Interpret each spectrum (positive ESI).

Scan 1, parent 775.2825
moz=137.0600; abundance=7; ann=C8H9O2+ | moz=167.0705; abundance=25; ann=C9H11O3+ | moz=173.0595; abundance=4; ann=C11H9O2+ | moz=181.0499; abundance=19; ann=C9H9O4+ | moz=233.0814; abundance=7; ann=C13H13O4+ | moz=235.0962; abundance=7; ann=C13H15O4+ | moz=357.1325; abundance=13; ann=C20H21O6+ | moz=385.1281; abundance=37; ann=C21H21O7+ | moz=386.1331; abundance=3 | moz=387.1445; abundance=8; ann=C21H23O7+ | moz=393.1884; abundance=100 | moz=417.1569; abundance=13; ann=C22H25O8+ | moz=613.2273; abundance=7; ann=C32H37O12+ | moz=673.9238; abundance=3 | moz=775.2811; abundance=13; ann=precursor
Ion formula C38H47O17+; adduct and structure open. RT = 5.1 min

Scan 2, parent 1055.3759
moz=205.0469; abundance=10; ann=C9H10NaO4+ | moz=333.6837; abundance=8 | moz=395.1293; abundance=5; ann=C26H19O4+ | moz=438.5190; abundance=4 | moz=470.3106; abundance=3 | moz=662.5567; abundance=4 | moz=679.2325; abundance=4; ann=C25H43O21+ | moz=746.3767; abundance=6; ann=C45H55NaO8+• | moz=893.3243; abundance=17 | moz=1055.3732; abundance=100; ann=precursor
Likely formula C50H64O23 ([M+Na]+, ion C50H64NaO23+). This ion alone may not settle the call. RT = 5.1 min

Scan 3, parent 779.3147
moz=136.0755; abundance=7 | moz=164.0710; abundance=6 | moz=214.1221; abundance=7 | moz=225.9624; abundance=4 | moz=243.1133; abundance=20 | moz=269.0929; abundance=6 | moz=287.1024; abundance=11 | moz=305.1130; abundance=19 | moz=329.1136; abundance=39 | moz=422.1712; abundance=18; ann=C25H26O6+• | moz=454.1970; abundance=14; ann=C26H30O7+• | moz=545.2417; abundance=4; ann=C22H41O15+ | moz=555.2625; abundance=23; ann=C24H43O14+ | moz=581.2394; abundance=10; ann=C32H37O10+ | moz=589.2692; abundance=5 | moz=599.2509; abundance=19; ann=C32H39O11+ | moz=617.2610; abundance=100; ann=C32H41O12+ | moz=706.4147; abundance=4
Best ion formula, uncertain: C38H51O17+. This ion alone may not settle the call. RT = 5.2 min

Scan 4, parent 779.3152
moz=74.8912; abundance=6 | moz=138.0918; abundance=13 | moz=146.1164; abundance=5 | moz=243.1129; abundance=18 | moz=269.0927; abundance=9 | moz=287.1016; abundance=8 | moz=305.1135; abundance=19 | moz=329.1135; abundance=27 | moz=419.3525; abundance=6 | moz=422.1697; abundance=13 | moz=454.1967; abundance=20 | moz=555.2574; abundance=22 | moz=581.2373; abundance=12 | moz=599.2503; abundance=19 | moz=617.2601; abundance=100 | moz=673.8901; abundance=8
Losses from the precursor: C6H10O5 to 617.2601, C6H12O6 to 599.2503. By mass alone: 138.0918 C8H12NO+. RT = 5.2 min

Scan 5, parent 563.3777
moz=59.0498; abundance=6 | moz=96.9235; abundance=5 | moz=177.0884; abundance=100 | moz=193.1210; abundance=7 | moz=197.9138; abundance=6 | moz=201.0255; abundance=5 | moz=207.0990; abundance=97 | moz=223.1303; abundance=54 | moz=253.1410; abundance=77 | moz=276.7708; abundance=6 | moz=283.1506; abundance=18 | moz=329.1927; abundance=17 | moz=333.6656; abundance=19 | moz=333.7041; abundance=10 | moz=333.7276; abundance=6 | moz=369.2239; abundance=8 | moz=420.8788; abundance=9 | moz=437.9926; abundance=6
By mass alone: 59.0498 C3H7O+. Tentative formulas, best first: C27H56NaO10+, score 0.10. RT = 5.2 min

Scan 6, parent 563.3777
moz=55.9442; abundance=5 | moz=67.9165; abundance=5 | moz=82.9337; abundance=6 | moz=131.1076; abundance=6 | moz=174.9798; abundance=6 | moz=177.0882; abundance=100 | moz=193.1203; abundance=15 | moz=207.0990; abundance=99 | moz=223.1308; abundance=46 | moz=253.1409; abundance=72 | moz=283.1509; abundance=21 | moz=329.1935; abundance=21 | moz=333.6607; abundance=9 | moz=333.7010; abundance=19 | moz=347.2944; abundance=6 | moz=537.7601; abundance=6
By mass alone: 131.1076 C7H15O2+. Tentative formulas, best first: C27H56NaO10+, score 0.11. RT = 5.3 min

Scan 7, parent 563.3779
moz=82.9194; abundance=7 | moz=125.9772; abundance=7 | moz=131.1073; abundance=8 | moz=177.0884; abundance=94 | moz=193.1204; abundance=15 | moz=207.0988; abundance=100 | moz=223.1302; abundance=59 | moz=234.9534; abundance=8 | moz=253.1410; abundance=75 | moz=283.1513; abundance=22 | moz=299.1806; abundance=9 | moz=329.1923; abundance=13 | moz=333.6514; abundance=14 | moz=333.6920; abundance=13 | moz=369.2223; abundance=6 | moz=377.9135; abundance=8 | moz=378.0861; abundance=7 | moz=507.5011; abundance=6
By mass alone: 131.1073 C7H15O2+. Tentative formulas, best first: C27H56NaO10+, score 0.09. RT = 5.3 min

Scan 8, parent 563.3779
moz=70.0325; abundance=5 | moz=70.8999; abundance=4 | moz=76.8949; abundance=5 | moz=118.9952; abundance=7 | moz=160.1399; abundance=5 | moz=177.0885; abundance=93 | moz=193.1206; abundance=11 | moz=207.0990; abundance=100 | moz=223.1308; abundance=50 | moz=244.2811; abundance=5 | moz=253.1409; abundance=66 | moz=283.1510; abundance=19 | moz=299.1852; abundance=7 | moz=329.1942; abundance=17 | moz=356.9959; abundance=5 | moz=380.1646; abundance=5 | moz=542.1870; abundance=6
Tentative formulas, best first: C27H56NaO10+, score 0.27. RT = 5.3 min

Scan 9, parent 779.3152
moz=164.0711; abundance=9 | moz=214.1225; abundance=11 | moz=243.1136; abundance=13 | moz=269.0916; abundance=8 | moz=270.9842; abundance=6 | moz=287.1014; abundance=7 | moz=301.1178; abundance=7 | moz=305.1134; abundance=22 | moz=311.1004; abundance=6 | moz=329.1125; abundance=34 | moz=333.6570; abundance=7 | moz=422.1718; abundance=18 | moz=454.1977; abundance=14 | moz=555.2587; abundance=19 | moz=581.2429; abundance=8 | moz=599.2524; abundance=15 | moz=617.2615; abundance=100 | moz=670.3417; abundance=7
Losses from the precursor: C6H10O5 to 617.2615, C6H12O6 to 599.2524. RT = 5.3 min

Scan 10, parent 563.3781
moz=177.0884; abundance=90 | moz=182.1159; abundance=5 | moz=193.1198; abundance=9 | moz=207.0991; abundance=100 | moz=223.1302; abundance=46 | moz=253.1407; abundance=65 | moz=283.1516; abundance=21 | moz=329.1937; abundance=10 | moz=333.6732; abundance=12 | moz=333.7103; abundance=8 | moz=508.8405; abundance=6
Tentative formulas, best first: C27H56NaO10+, score 0.28. RT = 5.3 min

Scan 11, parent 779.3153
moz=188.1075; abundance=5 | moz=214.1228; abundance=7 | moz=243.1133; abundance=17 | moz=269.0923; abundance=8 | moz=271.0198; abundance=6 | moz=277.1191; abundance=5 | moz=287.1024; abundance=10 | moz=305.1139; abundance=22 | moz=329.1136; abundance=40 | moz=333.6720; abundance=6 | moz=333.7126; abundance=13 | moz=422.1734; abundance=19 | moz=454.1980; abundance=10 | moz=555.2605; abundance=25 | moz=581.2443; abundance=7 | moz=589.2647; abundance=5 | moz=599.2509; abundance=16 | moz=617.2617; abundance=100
Losses from the precursor: C6H10O5 to 617.2617, C6H12O6 to 599.2509. RT = 5.3 min

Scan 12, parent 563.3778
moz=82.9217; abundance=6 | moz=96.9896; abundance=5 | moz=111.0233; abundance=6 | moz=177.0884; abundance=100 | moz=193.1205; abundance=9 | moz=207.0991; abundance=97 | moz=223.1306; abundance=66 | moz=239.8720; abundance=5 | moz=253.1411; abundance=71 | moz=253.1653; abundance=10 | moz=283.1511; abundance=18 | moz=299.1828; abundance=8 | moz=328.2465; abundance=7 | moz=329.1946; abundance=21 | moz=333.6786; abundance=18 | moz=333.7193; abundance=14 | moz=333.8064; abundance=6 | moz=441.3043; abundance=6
Tentative formulas, best first: C27H56NaO10+, score 0.18. RT = 5.3 min

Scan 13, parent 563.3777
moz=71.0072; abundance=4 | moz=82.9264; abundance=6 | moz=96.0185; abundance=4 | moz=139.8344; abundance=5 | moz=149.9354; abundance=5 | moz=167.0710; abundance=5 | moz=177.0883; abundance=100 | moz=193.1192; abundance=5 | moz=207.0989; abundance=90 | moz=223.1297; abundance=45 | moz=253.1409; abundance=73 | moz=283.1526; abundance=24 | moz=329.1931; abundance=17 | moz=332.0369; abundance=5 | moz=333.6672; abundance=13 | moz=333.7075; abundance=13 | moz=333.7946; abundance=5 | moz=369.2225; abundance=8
By mass alone: 167.0710 C9H11O3+. Tentative formulas, best first: C27H56NaO10+, score 0.28. RT = 5.3 min

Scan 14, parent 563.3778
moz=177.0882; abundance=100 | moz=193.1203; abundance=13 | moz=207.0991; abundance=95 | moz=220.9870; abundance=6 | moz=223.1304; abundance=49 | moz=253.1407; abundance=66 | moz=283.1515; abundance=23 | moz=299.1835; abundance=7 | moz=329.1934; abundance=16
Tentative formulas, best first: C27H56NaO10+, score 0.33. RT = 5.3 min

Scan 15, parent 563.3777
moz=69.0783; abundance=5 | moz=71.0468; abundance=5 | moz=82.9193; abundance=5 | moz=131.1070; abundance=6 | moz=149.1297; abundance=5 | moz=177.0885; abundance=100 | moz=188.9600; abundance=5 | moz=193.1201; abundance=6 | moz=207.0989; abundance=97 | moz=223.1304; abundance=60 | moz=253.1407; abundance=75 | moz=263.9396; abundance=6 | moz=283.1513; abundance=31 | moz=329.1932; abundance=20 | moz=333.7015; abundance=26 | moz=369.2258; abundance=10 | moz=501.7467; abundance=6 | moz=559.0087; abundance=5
By mass alone: 131.1070 C7H15O2+. Tentative formulas, best first: C27H56NaO10+, score 0.32. RT = 5.3 min

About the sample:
Organism or sample type: Lobelia cardinalis
Mass spectrometer: Orbitrap Fusion
Study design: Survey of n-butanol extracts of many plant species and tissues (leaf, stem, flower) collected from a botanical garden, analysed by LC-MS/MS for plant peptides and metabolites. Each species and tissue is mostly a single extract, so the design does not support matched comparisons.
Setting: botanical garden, adult live plants
Material: leaf
Dataset: UM Matthaei botanical garden & Herbarium
